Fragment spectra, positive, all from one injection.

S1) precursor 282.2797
282.279,100% [precursor]
247.242,36% [C18H31+ (loss of H2O + NH3)]
265.253,31% [C18H33O+ (loss of NH3)]
97.101,13% [C7H13+]
135.117,11% [C10H15+]
114.091,10% [C6H12NO+]
149.133,10% [C11H17+]
111.117,9% [C8H15+]
128.107,8% [C7H14NO+]
109.101,7% [C8H13+]
95.085,7% [C7H11+]
163.148,7%
121.101,7% [C9H13+]
142.123,6% [C8H16NO+]
100.076,6% [C5H10NO+]
177.164,5%
156.138,5% [C9H18NO+]
125.096,5% [C8H13O+]
111.080,5% [C7H11O+]
139.112,4% [C9H15O+]
123.117,4% [C9H15+]
170.154,4% [C10H20NO+]
-> A weak lead: FA 18:1 amide, C18H35NO, [M+H]+. Confidence 0.61. RT = 200 s

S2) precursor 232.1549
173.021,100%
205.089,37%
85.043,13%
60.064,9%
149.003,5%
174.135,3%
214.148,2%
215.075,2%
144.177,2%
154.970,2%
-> Best ion formula, uncertain: C11H22NO4+. A better scan would help confirm this. Much of the strong signal is not assigned to this ion. RT = 203 s

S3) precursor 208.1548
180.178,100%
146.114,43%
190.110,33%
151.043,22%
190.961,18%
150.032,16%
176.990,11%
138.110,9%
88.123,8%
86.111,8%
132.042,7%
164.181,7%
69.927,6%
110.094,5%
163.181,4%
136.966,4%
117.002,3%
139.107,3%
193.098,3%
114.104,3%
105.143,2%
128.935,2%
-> Best ion formula, uncertain: C9H22NO4+. A better scan would help confirm this. Much of the strong signal is not assigned to this ion. RT = 205 s

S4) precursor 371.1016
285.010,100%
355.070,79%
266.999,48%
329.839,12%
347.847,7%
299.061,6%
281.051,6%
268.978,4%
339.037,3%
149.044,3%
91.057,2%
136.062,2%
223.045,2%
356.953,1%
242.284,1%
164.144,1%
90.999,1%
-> Likely siloxane background ion. A better scan would help confirm this. Confidence 0.93. RT = 209 s

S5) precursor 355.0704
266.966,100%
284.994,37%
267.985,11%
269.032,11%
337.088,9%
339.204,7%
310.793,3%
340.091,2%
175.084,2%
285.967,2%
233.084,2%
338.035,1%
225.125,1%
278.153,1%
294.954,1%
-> Likely siloxane background ion. A better scan would help confirm this. Confidence 0.93. RT = 212 s

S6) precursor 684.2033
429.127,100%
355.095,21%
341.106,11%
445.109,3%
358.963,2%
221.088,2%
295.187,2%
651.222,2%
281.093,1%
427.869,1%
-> Likely siloxane background ion. A better scan would help confirm this. Confidence 0.93. RT = 213 s

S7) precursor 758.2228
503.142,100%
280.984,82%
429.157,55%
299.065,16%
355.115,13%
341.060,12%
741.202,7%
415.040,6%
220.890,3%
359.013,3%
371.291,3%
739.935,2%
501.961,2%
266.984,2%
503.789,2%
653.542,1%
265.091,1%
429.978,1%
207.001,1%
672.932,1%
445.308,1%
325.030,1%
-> Likely siloxane background ion. A better scan would help confirm this. Confidence 0.93. RT = 215 s

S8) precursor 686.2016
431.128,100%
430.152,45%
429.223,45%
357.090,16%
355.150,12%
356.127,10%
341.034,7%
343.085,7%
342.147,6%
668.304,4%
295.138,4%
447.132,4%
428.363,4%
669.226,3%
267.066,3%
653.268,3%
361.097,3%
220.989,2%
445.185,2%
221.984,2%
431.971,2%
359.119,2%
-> Likely siloxane background ion. A better scan would help confirm this. Confidence 0.93. RT = 221 s

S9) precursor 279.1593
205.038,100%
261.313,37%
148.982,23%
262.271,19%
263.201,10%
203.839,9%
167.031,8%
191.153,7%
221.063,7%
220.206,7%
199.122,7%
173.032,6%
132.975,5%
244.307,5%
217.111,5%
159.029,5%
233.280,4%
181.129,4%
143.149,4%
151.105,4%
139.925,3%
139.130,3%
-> Best ion formula, uncertain: C16H23O4+. A better scan would help confirm this. Much of the strong signal is not assigned to this ion. RT = 224 s

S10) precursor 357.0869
197.986,100% [C7H4NO4S+]
181.012,21%
181.965,21% [C5H3NaO4S+•]
313.102,20%
253.101,6%
239.046,6%
269.155,3%
329.196,3%
-> [M+Na]+ of C16H18N2O4S; probably Penicillin G, CC1(C)SC2C(NC(=O)Cc3ccccc3)C(=O)N2C1C(=O)O or a near isomer. Likely class: Peptidomimetics. A better scan would help confirm this. Confidence 0.83. RT = 225 s.
Possible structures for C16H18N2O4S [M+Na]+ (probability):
Penicillin G, CC1(C)SC2C(NC(=O)Cc3ccccc3)C(=O)N2C1C(=O)O, p=0.83
none of these, p=0.17

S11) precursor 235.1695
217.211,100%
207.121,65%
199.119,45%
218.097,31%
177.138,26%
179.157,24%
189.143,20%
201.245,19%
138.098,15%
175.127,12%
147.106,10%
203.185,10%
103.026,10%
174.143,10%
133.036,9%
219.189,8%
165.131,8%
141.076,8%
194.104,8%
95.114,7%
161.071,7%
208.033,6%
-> Best ion formula, uncertain: C15H23O2+. A better scan would help confirm this. Much of the strong signal is not assigned to this ion. RT = 227 s

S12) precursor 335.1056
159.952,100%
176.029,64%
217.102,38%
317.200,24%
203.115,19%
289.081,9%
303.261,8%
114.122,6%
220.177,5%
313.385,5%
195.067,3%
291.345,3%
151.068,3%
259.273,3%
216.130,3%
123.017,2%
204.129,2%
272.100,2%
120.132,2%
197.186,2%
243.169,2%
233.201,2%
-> Ion formula C16H19N2O4S+; adduct and structure open. A better scan would help confirm this. RT = 229 s

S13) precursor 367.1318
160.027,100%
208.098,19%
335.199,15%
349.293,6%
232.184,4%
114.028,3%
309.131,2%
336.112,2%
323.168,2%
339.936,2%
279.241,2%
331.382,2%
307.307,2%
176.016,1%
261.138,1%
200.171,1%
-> [M+H]+ of C17H22N2O5S; best candidate, uncertain: COC(=O)C(NC(=O)Cc1ccccc1)C1NC(C(=O)O)C(C)(C)S1. A better scan would help confirm this. Confidence 0.67. RT = 231 s.
Possible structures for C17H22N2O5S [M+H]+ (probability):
COC(=O)C(NC(=O)Cc1ccccc1)C1NC(C(=O)O)C(C)(C)S1, p=0.67
none of these, p=0.33

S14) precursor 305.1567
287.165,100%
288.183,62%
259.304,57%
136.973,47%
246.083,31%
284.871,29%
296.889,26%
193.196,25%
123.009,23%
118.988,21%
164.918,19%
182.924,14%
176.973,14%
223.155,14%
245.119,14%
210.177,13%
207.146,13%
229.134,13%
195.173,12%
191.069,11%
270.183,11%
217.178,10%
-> Ion formula C12H26NaO7+; adduct and structure open. Another ion of the same compound would help confirm this. Much of the strong signal is not assigned to this ion. RT = 235 s

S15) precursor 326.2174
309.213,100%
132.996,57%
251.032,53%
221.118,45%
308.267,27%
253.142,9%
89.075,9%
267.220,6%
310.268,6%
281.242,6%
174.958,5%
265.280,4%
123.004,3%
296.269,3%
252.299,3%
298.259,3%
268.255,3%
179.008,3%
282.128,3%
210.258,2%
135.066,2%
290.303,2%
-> Ion formula C14H32NO7+; adduct and structure open. A better scan would help confirm this. Much of the strong signal is not assigned to this ion. RT = 239 s

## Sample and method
Organism: Homo sapiens
MS platform: LTQ Orbitrap Velos
Time: 3 hours
Material: Calu-3 2B4 cells
Treatment: MERS-CoV expressing RFP infection
Method: lipidomics, positive mode
Title: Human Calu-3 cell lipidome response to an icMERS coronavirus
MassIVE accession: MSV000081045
